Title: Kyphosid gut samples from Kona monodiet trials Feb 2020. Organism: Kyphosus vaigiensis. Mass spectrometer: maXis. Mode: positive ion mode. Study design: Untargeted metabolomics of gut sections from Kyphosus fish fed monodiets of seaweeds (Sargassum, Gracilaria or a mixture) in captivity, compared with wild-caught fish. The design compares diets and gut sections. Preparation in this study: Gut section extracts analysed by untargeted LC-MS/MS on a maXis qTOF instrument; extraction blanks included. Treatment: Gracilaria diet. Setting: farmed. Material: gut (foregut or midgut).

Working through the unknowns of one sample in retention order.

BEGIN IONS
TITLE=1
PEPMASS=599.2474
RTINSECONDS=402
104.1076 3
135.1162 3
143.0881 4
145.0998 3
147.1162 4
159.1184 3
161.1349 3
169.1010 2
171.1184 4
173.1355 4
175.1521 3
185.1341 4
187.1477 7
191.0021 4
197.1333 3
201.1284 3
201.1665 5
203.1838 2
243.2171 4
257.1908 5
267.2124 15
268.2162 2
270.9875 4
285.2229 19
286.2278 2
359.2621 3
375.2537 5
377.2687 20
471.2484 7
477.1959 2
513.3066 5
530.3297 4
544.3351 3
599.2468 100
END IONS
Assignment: Small ions: 169.1010 C13H13+, 147.1162 C11H15+, 135.1162 C10H15+, 104.1076 C5H14NO+.

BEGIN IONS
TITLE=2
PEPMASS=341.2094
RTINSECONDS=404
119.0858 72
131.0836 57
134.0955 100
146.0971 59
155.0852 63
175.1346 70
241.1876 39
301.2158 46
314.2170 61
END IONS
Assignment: Composition C20H30NaO3+; not identified further. A better scan would help confirm this. Some main peaks are unassigned, so the spectrum may be mixed.

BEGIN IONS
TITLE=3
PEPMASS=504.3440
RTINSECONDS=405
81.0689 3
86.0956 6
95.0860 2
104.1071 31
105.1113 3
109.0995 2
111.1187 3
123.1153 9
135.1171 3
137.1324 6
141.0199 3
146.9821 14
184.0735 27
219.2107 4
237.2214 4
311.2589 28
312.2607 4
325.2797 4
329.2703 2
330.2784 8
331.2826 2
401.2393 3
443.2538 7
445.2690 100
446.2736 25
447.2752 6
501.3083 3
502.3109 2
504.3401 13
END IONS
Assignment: A weak lead: LPC O-16:0, C24H52NO6P, [M+Na]+.
Fragment ions: 86.0956: C5H12N+ | 104.1071: C5H14NO+ | 137.1324: C10H17+ | 146.9821: C2H5NaO4P+ | 237.2214: C16H29O+ | 311.2589: C19H35O3+ | 330.2784: C22H36NO+ | 445.2690: C21H43NaO6P+ | 504.3401: C24H52NNaO6P+ precursor

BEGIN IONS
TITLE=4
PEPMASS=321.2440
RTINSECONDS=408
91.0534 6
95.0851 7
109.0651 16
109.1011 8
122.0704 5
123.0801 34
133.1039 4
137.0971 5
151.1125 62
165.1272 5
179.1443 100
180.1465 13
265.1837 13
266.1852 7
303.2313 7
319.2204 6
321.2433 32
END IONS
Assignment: Composition C20H33O3+; not identified further.

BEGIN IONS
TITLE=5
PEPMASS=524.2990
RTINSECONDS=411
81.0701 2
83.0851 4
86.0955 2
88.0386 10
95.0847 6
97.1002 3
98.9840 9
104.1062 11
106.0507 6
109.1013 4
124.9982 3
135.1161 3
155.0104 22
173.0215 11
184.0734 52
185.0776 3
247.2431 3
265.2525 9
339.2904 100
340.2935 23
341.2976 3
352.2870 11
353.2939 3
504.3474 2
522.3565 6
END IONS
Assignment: A weak lead: LPS 18:1, C24H46NO9P, [M+H]+.
Fragment ions: 88.0386: C3H6NO2+ | 95.0847: C7H11+ | 98.9840: H4O4P+ | 104.1062: C5H14NO+ | 106.0507: C3H8NO3+ | 109.1013: C8H13+ | 155.0104: C3H8O5P+ | 173.0215: C3H10O6P+ | 184.0734: C5H15NO4P+ | 265.2525: C18H33O+ | 339.2904: C21H39O3+

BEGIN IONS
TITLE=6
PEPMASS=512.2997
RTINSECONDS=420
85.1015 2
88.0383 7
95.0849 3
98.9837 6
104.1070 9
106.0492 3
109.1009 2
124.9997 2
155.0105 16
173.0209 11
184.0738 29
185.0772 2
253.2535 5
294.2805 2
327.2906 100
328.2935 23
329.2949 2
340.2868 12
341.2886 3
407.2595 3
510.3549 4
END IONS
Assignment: Probably LPS 17:0, C23H46NO9P, as [M+H]+.
Fragment ions: 88.0383: C3H6NO2+ | 98.9837: H4O4P+ | 104.1070: C5H14NO+ | 155.0105: C3H8O5P+ | 173.0209: C3H10O6P+ | 184.0738: C5H15NO4P+ | 253.2535: C17H33O+ | 327.2906: C20H39O3+

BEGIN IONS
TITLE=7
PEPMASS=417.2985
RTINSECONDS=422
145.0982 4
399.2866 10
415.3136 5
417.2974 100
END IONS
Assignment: Ion formula probably C24H42NaO4+.
Fragment ions: 399.2866: C24H40NaO3+ | 417.2974: C24H42NaO4+ precursor
Candidates for C24H42O4 [M+Na]+, with the chance of each: CCCCCC(C)(O)C=CC1C(O)CC(O)C1CC=CCCCC(=O)C(C)C (0.11) | none of these (0.89)

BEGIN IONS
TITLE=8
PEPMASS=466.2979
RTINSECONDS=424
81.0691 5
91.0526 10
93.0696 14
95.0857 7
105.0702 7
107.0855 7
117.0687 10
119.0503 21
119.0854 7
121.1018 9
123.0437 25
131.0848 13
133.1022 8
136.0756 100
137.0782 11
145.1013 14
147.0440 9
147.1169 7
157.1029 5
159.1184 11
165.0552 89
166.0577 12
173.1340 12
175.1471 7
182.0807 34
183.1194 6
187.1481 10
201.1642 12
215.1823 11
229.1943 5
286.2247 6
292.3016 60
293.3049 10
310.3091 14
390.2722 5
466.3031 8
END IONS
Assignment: Probably FA 20:5 amide of tyrosine, C29H39NO4, as [M+H]+.
Fragment ions: 81.0691: C6H9+ | 93.0696: C7H9+ | 95.0857: C7H11+ | 105.0702: C8H9+ | 107.0855: C8H11+ | 119.0854: C9H11+ | 121.1018: C9H13+ | 123.0437: C7H7O2+ | 131.0848: C10H11+ | 136.0756: C8H10NO+ | 145.1013: C11H13+ | 147.0440: C9H7O2+ | 147.1169: C11H15+ | 165.0552: C9H9O3+ | 175.1471: C13H19+ | 182.0807: C9H12NO3+ | 187.1481: C14H19+ | 201.1642: C15H21+ | 229.1943: C17H25+

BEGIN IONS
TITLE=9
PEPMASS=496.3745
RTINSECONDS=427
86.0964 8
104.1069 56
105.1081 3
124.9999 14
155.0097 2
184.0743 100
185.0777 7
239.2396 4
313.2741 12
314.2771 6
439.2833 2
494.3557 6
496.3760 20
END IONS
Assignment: Ion formula probably C25H55NO6P+. A better scan would help confirm this.

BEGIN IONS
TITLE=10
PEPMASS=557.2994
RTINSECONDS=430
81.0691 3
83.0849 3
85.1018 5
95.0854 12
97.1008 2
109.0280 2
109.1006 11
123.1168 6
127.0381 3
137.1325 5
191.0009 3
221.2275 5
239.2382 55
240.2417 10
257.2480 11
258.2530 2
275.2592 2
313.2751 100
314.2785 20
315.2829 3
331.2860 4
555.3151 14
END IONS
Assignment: A weak lead: SQMG 16:0, C25H48O11S, [M+H]+.
Fragment ions: 85.1018: C6H13+ | 95.0854: C7H11+ | 109.1006: C8H13+ | 123.1168: C9H15+ | 137.1325: C10H17+ | 221.2275: C16H29+ | 239.2382: C16H31O+ | 257.2480: C16H33O2+ | 313.2751: C19H37O3+

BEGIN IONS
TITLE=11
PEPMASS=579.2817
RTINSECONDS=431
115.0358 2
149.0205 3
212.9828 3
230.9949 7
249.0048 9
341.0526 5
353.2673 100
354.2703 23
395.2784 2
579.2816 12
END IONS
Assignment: Probably SQMG 16:0, C25H48O11S, as [M+Na]+.
Fragment ions: 230.9949: C8H7O6S+ | 249.0048: C6H10NaO7S+ | 579.2816: C25H48NaO11S+ precursor

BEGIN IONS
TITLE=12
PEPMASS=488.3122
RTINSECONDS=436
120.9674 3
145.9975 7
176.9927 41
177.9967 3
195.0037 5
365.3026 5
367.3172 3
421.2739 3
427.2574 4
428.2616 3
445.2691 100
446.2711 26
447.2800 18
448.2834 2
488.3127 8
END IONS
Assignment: Probably LPE O-18:1, C23H48NO6P, as [M+Na]+.
Fragment ions: 145.9975: C2H6NNaO3P+ | 176.9927: C3H7NaO5P+ | 195.0037: C3H9NaO6P+ | 365.3026: C21H42NaO3+ | 427.2574: C21H41NaO5P+ | 445.2691: C21H43NaO6P+ | 488.3127: C23H48NNaO6P+ precursor

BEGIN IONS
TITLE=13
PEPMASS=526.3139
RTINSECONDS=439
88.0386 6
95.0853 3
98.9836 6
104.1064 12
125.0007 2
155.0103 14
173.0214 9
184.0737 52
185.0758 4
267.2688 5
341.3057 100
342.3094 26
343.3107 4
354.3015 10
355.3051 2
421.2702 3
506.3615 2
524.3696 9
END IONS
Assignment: A weak lead: LPS 18:0, C24H48NO9P, [M+H]+.
Fragment ions: 88.0386: C3H6NO2+ | 98.9836: H4O4P+ | 104.1064: C5H14NO+ | 155.0103: C3H8O5P+ | 173.0214: C3H10O6P+ | 184.0737: C5H15NO4P+ | 267.2688: C18H35O+ | 341.3057: C21H41O3+ | 354.3015: C21H40NO3+

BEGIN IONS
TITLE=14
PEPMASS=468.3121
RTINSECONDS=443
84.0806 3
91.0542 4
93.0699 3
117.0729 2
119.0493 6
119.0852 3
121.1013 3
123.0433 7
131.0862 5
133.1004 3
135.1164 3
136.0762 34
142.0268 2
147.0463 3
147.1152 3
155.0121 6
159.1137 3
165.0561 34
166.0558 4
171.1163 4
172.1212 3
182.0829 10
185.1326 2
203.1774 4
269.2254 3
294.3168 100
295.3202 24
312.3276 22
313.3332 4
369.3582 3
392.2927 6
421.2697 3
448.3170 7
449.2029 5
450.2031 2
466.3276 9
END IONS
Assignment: A weak lead: FA 20:4 amide of tyrosine, C29H41NO4, [M+H]+.

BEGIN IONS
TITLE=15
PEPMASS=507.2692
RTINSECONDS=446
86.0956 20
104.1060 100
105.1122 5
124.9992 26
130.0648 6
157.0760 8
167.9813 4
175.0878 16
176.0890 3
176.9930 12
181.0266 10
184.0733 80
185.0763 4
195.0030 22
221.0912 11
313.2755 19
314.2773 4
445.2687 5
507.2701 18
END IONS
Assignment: Small ions: 157.0760 C10H9N2+, 130.0648 C9H8N+, 86.0956 C5H12N+.
